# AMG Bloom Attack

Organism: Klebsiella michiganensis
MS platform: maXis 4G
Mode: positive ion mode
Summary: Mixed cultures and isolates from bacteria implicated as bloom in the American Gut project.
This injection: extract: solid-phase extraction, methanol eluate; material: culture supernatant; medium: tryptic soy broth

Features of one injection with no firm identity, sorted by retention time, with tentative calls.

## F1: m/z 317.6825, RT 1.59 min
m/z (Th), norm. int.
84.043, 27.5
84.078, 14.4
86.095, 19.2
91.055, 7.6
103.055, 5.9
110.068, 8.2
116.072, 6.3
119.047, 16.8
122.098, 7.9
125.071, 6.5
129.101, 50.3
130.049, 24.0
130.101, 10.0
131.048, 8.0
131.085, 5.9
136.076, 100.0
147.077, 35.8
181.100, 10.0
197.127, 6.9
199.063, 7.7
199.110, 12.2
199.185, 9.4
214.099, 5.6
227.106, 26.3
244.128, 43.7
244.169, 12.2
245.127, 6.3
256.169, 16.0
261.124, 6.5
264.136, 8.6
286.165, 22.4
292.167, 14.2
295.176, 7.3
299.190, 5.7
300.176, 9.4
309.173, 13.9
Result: By mass alone: 116.072 C5H10NO2+, 103.055 C8H7+, 86.095 C5H12N+. Commonly read as 86.095 (leucine or isoleucine immonium), though other structures fit.

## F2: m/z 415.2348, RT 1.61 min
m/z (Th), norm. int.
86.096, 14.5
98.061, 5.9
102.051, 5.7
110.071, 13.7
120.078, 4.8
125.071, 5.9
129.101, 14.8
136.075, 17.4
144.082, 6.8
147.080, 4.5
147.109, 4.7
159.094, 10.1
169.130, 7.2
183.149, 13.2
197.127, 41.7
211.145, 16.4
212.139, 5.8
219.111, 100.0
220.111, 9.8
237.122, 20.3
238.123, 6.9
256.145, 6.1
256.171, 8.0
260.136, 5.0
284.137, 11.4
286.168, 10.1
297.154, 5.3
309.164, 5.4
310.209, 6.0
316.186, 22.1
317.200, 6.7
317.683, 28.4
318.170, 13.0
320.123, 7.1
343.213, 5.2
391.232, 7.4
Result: By mass alone: 86.096 C5H12N+. Ranked ion formulas (unconfirmed): C22H31N4O4+, score 0.17.

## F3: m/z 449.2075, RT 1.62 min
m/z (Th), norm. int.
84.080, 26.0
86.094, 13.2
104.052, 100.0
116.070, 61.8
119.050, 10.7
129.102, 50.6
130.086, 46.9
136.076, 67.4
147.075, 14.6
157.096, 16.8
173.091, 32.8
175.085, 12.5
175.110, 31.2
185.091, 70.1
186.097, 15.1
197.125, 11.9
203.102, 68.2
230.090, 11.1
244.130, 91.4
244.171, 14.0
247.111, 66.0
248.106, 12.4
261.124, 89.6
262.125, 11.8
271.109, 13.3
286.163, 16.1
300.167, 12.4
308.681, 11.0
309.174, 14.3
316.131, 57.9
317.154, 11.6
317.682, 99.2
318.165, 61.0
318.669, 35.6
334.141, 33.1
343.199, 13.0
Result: Best ion formula, uncertain: C18H33N4O7S+. A better scan would help confirm this. Estimated probability 0.73.
Assigned peaks: m/z 261.124 C11H21N2O3S+; m/z 248.106 C9H18N3O3S+; m/z 247.111 C10H19N2O3S+; m/z 230.090 C12H12N3O2+; m/z 203.102 C8H15N2O4+; m/z 197.125 C5H17N4O4+; m/z 185.091 C8H13N2O3+; m/z 175.085 C10H11N2O+; m/z 173.091 C7H13N2O3+; m/z 157.096 C7H13N2O2+; m/z 147.075 C5H11N2O3+; m/z 136.076 C8H10NO+; m/z 130.086 C6H12NO2+; m/z 129.102 C6H13N2O+; m/z 119.050 C8H7O+; m/z 116.070 C5H10NO2+; m/z 104.052 C4H10NS+; m/z 84.080 C5H10N+
Structure candidates for C18H32N4O7S [M+H]+, most likely first: CSCCC(NC(=O)C(NC(=O)C(N)C(C)O)C(C)O)C(=O)N1CCCC1C(=O)O, p=24%; none of these, p=76%
